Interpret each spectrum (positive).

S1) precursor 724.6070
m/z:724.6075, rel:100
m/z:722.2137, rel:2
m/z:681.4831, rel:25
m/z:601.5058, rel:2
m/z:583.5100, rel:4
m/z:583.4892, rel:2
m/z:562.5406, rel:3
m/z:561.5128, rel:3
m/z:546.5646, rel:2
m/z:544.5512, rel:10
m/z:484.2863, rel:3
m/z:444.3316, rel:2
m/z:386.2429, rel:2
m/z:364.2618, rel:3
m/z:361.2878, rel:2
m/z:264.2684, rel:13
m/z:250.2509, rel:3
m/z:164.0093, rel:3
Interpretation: Tentative composition C43H82NO7+. Another ion of the same compound would help confirm this. Retention time: 428 s.

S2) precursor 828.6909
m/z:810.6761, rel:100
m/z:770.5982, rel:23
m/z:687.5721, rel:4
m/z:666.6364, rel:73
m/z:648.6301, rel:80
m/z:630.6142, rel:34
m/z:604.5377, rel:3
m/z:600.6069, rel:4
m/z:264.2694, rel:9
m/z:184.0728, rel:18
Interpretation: Tentative composition C48H94NO9+. Retention time: 430 s.
Peaks: 184.0728: C9H12O4+•; 264.2694: C18H34N+; 648.6301: C42H82NO3+; 666.6364: C42H84NO4+

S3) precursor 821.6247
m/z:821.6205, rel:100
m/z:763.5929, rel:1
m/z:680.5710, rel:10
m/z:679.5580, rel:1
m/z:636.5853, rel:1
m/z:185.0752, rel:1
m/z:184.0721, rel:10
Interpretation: Tentative composition C48H87NO7P+. What was isolated is the M+1 isotope of that ion. Retention time: 432 s.

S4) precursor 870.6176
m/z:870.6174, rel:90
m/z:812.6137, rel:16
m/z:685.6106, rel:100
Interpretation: Tentatively the lipid PS 42:3 (C48H88NO10P, [M+H]+). Retention time: 433 s.
Peaks: 685.6106: C45H81O4+; 812.6137: C46H87NO8P+ (loss of C2H2O2); 870.6174: C48H89NO10P+ (precursor)

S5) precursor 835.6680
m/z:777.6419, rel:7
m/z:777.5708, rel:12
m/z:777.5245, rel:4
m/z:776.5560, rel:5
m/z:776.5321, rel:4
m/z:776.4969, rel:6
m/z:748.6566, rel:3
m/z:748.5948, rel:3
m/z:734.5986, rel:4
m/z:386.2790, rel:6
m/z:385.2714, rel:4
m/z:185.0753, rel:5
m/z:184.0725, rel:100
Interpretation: Tentative composition C49H92N2O6P+. Retention time: 435 s.
Peaks: 184.0725: C5H15NO4P+

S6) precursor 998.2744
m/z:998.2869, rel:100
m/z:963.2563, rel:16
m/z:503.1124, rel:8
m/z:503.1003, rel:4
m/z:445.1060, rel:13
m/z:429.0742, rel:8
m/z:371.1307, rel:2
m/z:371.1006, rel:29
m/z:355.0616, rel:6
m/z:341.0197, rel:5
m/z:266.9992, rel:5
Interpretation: Reads as siloxane background ion. A better scan would help confirm this. Retention time: 435 s.

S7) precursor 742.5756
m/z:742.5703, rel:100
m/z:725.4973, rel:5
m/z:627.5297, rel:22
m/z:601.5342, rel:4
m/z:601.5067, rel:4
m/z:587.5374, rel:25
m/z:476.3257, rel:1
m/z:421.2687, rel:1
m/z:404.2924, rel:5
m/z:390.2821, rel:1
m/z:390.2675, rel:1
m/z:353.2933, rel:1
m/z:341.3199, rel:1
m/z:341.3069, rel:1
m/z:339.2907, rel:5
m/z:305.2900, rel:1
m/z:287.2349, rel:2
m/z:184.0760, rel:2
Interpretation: Tentative composition C42H81NO7P+. A better scan would help confirm this. Retention time: 447 s.
Peaks: 184.0760: C12H10NO+; 339.2907: C21H39O3+; 341.3199: C25H41+; 587.5374: C39H71O3+; 742.5703: C42H81NO7P+ (precursor)

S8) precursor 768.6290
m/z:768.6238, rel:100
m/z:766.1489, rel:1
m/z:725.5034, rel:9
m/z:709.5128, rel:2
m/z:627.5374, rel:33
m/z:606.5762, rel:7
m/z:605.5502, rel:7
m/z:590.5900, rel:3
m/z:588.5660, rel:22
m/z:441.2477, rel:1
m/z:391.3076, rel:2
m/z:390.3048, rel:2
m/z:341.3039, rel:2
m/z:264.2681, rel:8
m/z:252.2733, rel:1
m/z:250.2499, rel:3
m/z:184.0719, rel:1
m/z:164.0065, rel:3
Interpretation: Mass differences fit C6H10O5 to 606.5762, C6H12O6 to 588.5660. No formula scored well. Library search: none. Retention time: 452 s.

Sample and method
Sample origin: Mus musculus
Material: sciatic nerve
Strain: C57BL/6
Treatment: control diet
Time: 16 weeks of age
Title: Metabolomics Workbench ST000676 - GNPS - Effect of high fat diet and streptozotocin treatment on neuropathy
